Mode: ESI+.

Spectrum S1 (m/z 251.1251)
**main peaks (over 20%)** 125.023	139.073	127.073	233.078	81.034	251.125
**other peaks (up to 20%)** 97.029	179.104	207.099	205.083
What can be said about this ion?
Best ion formula, uncertain: C12H20NaO4+. Retention time: 314 s.

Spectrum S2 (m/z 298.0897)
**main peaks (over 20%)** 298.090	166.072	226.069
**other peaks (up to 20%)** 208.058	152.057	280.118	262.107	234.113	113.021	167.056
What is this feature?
C11H17NNaO7+; most likely C11H17NO7 as [M+Na]+. No structure assigned. Retention time: 312 s.
Ranked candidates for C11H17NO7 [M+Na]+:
  CC(O)=NC1C2OCC(O2)C(O)C1OC(C)C(=O)O, p=25%
  CC(=O)NC1C2COC(O2)C(O)C1OC(C)C(=O)O, p=10%
  C=CC(=O)OC(C(C=O)NC(C)=O)C(O)C(O)CO, p=5%
  none of these, p=60%

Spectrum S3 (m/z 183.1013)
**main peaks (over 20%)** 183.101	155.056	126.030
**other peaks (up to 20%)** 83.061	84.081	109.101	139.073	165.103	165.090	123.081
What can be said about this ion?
Precursor loses C2H4O2 to 123.081, C2H2O3 to 109.101. Small ions: 123.081 C8H11O+, 109.101 C8H13+. Formula: undetermined. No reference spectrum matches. Retention time: 301 s.

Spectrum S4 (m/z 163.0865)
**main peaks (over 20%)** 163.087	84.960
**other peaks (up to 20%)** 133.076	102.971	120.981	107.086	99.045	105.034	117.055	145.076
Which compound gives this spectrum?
Precursor loses H2O to 145.076, CH2O to 133.076. Best ion formula, uncertain: C9H11N2O+. The call may need more than this one scan. Retention time: 275 s.

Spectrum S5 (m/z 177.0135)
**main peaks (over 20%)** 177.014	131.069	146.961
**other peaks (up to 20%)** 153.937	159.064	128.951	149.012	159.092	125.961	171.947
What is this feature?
Formula: undetermined. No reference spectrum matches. Retention time: 330 s.

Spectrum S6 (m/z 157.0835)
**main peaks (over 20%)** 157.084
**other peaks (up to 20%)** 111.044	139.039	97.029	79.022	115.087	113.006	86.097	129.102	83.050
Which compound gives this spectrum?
Small ions: 115.087 C5H11N2O+, 111.044 C6H7O2+, 97.029 C5H5O2+. Formula: undetermined. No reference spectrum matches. Retention time: 303 s.

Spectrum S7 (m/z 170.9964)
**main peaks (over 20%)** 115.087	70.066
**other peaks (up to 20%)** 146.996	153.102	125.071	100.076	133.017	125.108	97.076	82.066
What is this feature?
Formula: undetermined. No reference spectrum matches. Retention time: 336 s.

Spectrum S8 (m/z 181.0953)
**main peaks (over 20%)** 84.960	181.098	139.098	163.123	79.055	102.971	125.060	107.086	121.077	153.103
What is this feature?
Small ions: 139.098 C6H11N4+. Formula: undetermined. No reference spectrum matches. Retention time: 294 s.

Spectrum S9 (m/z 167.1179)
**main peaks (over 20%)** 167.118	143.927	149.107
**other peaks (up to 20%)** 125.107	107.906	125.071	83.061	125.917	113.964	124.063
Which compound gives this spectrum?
Precursor loses H2O to 149.107, C2H2O to 125.107, C3H6 to 125.071. C9H15N2O+; most likely C9H14N2O as [M+H]+. No structure assigned. Retention time: 297 s.

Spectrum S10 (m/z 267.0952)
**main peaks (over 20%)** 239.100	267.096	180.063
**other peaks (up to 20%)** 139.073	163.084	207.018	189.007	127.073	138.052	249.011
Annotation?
Precursor loses CO to 239.100. C10H16N2NaO5+; most likely C10H16N2O5 as [M+Na]+. No structure assigned. Another ion of the same compound would help confirm this. Retention time: 322 s.

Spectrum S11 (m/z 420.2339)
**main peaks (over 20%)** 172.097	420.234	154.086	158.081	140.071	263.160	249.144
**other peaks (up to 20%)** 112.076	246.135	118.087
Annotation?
Small ions: 158.081 C7H12NO3+, 154.086 C8H12NO2+, 140.071 C7H10NO2+. Candidate ion formulas, none certain: C18H34N3O8+ 0.52. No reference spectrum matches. Retention time: 302 s.

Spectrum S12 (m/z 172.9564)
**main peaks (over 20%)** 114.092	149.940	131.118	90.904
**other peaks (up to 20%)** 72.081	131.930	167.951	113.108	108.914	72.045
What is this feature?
Likely iron adduct ion: FeC4H6N2Cl+. Retention time: 319 s.

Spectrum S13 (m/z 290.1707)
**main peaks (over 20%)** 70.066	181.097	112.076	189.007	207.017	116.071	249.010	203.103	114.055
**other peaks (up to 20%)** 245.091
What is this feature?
Best ion formula, uncertain: C12H24N3O5+. A better scan would help confirm this. Retention time: 329 s.

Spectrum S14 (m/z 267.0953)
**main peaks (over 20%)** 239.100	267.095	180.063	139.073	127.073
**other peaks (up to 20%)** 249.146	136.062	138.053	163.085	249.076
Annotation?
Precursor loses CO to 239.100. Small ions: 136.062 C5H6N5+. Formula: undetermined. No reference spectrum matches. Retention time: 274 s.

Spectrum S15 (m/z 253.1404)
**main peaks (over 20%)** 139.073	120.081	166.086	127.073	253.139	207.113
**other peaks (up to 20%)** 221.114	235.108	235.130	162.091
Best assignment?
Possibly a dimer of the ion at 127.073. Formula: undetermined. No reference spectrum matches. Retention time: 314 s.

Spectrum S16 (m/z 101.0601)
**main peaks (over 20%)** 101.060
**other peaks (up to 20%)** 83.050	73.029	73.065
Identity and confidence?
Precursor loses H2O to 83.050, C2H4 to 73.029. C5H9O2+; most likely C5H8O2 as [M+H]+. No structure assigned. Retention time: 311 s.
Ranked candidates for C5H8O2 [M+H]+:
  2(3H)-Furanone, dihydro-3-methyl-, (R)-, CC1CCOC1=O, p=14%
  Gamma-Valerolactone, CC1CCC(=O)O1, p=14%
  1,5-dioxaspiro[3.3]heptane, C1CC2(CCO2)O1, p=14%
  2-ethenyloxetan-2-ol, C=CC1(O)CCO1, p=9%
  Ethyl acrylate, C=CC(=O)OCC, p=6%
  none of these, p=43%

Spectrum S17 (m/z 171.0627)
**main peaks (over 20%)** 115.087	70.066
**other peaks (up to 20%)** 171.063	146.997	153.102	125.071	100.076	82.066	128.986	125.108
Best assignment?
Small ions: 125.071 C6H9N2O+. Formula: undetermined. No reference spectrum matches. Retention time: 327 s.

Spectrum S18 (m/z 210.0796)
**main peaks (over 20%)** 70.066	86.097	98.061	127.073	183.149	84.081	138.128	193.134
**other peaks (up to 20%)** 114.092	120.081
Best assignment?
Best ion formula, uncertain: C7H16NO4S+. Retention time: 351 s.
Ranked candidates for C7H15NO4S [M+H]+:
  3[N-Morpholino]propane sulfonic acid, O=S(=O)(O)CCCN1CCOCC1, p=17%
  none of these, p=83%

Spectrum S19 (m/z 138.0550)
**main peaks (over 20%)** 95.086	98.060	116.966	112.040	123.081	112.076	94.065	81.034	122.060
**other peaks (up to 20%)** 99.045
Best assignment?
Precursor loses CO2 to 94.065. Best ion formula, uncertain: C7H8NO2+. Some main peaks are unassigned, so the spectrum may be mixed. Retention time: 345 s.

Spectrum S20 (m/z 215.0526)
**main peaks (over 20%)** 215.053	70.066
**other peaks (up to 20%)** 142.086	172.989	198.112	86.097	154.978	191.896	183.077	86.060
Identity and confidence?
Formula: undetermined. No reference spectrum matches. Retention time: 320 s.

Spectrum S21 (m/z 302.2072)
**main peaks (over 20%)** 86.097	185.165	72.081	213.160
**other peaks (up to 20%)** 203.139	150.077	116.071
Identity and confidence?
Tentatively Ile-Val-Ala, CCC(C)C(N)C(=O)NC(C(=O)NC(C)C(=O)O)C(C)C or a related isomer (C14H27N3O4, [M+H]+). Class: Polypeptides. Retention time: 319 s.
Ranked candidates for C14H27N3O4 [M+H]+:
  Ile-Val-Ala, CCC(C)C(N)C(=O)NC(C(=O)NC(C)C(=O)O)C(C)C, p=24%
  Val-Ile-Ala, CCC(C)C(NC(=O)C(N)C(C)C)C(=O)NC(C)C(=O)O, p=4%
  Leu-Val-Ala, CC(C)CC(N)C(=O)NC(C(=O)NC(C)C(=O)O)C(C)C, p=3%
  none of these, p=69%

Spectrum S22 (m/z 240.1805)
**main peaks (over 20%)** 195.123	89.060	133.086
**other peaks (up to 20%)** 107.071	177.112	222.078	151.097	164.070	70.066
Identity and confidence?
Precursor loses C2H7N to 195.123. Likely 3,6,9,12-Tetraoxatetradecan-1-ol, CCOCCOCCOCCOCCO (C10H22O5, [M+NH4]+). Class: Organooxygen compounds. Retention time: 359 s.
Ranked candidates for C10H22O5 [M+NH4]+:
  3,6,9,12-Tetraoxatetradecan-1-ol, CCOCCOCCOCCOCCO, p=73%
  none of these, p=27%

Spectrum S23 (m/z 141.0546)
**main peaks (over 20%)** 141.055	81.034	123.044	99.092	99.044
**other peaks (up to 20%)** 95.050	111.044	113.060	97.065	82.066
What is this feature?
Precursor loses H2O to 123.044, C2H2O to 99.044, CH2O2 to 95.050, C2H4O2 to 81.034. Small ions: 123.044 C7H7O2+, 99.044 C5H7O2+, 81.034 C5H5O+. Formula: undetermined. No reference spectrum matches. Retention time: 334 s.

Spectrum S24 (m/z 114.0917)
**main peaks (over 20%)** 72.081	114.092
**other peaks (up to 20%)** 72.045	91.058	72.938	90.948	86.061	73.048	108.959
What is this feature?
Precursor loses C2H2O to 72.081, C3H6 to 72.045. C6H12NO+; most likely C6H11NO as [M+H]+. No structure assigned. Retention time: 290 s.

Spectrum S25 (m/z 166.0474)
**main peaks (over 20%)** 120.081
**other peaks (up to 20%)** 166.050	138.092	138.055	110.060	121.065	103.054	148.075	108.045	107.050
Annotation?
Best ion formula, uncertain: C8H8NO3+. Some main peaks are unassigned, so the spectrum may be mixed. Retention time: 270 s.

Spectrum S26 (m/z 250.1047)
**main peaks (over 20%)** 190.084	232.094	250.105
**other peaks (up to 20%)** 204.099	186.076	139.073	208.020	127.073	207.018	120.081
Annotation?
Precursor loses H2O to 232.094, C2H4O2 to 190.084. Formula: undetermined. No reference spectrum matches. Retention time: 343 s.

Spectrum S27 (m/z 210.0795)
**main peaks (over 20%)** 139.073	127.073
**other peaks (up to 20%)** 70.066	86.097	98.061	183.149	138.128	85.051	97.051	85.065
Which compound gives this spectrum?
Best ion formula, uncertain: C7H16NO4S+. Another ion of the same compound would help confirm this. Some main peaks are unassigned, so the spectrum may be mixed. Retention time: 282 s.

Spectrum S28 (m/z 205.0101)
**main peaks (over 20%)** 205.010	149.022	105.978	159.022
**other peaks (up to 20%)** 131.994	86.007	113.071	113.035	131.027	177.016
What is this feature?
Precursor loses CO to 177.016. Best ion formula, uncertain: C6H9N2O2S2+. Retention time: 276 s.

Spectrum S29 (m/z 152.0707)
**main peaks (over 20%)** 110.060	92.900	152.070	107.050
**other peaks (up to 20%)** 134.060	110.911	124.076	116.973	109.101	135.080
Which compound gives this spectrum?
Precursor loses H2O to 134.060, CO to 124.076, C2H2O to 110.060, CH3NO to 107.050. The ion is C8H10NO2+. Retention time: 316 s.

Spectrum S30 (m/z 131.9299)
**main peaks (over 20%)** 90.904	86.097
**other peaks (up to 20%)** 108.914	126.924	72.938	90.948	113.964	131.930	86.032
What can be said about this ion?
Likely inorganic or metal-containing ion. Retention time: 316 s.

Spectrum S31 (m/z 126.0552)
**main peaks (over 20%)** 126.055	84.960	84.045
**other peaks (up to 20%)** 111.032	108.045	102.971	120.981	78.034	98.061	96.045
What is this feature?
Precursor loses H2O to 108.045, CO to 98.061, CH2O to 96.045, C2H2O to 84.045. C6H8NO2+; most likely C6H7NO2 as [M+H]+. No structure assigned. Retention time: 306 s.
Ranked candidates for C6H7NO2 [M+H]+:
  1-(3-hydroxy-1H-pyrrol-2-yl)ethanone, CC(=O)c1[nH]ccc1O, p=4%
  CC(=O)c1cc[nH]c1O (in silico), p=4%
  1-(5-hydroxy-1H-pyrrol-2-yl)ethanone, CC(=O)c1ccc(O)[nH]1, p=4%
  none of these, p=88%

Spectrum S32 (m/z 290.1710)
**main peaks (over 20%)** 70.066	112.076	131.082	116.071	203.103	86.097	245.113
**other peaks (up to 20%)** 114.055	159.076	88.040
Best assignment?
Precursor loses C2H7N to 245.113. Best ion formula, uncertain: C12H24N3O5+. Retention time: 304 s.

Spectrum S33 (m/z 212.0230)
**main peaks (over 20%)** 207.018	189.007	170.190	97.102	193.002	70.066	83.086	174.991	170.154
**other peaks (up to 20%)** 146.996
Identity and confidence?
Small ions: 70.066 C4H8N+. Often a marker: 70.066 (proline immonium); isomers are possible. Formula: undetermined. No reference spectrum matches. Retention time: 341 s.

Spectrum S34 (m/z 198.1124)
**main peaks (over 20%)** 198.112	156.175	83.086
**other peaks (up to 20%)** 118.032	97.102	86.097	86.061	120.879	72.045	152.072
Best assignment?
Best ion formula, uncertain: C10H16NO3+. Retention time: 344 s.

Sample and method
Listed for the study as a whole: Fungi, Bacteria, Eukaryota
Preparation in this study: Sediment extracts analysed by UHPLC coupled to Q Exactive Orbitrap mass spectrometer.
Material: ocean sediment
Method: UHPLC Q Exactive Orbitrap
Data set: Ocean Sediments
Accession: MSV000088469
